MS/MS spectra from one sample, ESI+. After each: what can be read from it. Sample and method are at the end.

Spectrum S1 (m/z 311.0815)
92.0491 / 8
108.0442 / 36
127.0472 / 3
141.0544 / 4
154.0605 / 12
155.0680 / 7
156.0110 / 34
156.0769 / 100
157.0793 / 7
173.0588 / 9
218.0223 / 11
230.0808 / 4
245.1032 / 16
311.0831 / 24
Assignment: Likely Sulfadimethoxine, COc1cc(NS(=O)(=O)c2ccc(N)cc2)nc(OC)n1 (C12H14N4O4S, [M+H]+). Likely class: Benzene and substituted derivatives. Estimated probability 0.79. Eluted at 3.8 min.
Peak formulas, by exact mass: m/z 92.0491 C6H6N+ | m/z 108.0442 C6H6NO+ | m/z 154.0605 C6H8N3O2+ loss of C6H7NO2S | m/z 156.0110 C6H6NO2S+ loss of C6H9N3O2 | m/z 156.0769 C6H10N3O2+ loss of C6H5NO2S | m/z 218.0223 C6H8N3O4S+ loss of C6H7N | m/z 245.1032 C12H13N4O2+ loss of H2O2S | m/z 311.0831 precursor
Possible structures for C12H14N4O4S [M+H]+ (probability): 79% Sulfadimethoxine, COc1cc(NS(=O)(=O)c2ccc(N)cc2)nc(OC)n1 | 9% sulphamoprine, COc1cc(OC)nc(NS(=O)(=O)c2ccc(N)cc2)n1 | 5% Sulfadoxine, COc1ncnc(NS(=O)(=O)c2ccc(N)cc2)c1OC | 7% none of these

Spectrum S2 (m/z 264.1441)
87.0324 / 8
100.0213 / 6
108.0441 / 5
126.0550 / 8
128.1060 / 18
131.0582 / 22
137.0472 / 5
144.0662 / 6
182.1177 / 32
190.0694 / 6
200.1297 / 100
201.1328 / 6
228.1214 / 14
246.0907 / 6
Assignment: The ion is C11H22NO6+. A better scan would help confirm this. Eluted at 0.4 min.

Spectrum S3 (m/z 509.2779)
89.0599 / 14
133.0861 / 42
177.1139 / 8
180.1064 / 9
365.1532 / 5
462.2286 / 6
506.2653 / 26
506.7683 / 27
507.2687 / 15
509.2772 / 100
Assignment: Fragments with one fitting formula: 133.0861 C6H13O3+, 89.0599 C4H9O2+. Possible markers: 133.0861 (polyethylene glycol unit), 89.0599 (polyethylene glycol unit). Formula: undetermined. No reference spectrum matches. Eluted at 3.8 min.

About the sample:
Source: Homo sapiens
MS platform: impact
Study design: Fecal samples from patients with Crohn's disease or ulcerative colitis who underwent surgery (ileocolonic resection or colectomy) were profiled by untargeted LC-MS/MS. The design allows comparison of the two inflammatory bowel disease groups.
Material: feces
Treatment: surgery (ileocolonic resection or colectomy)
Clinical group: Crohn's disease
Project: SEED Grants - IBD Fecal
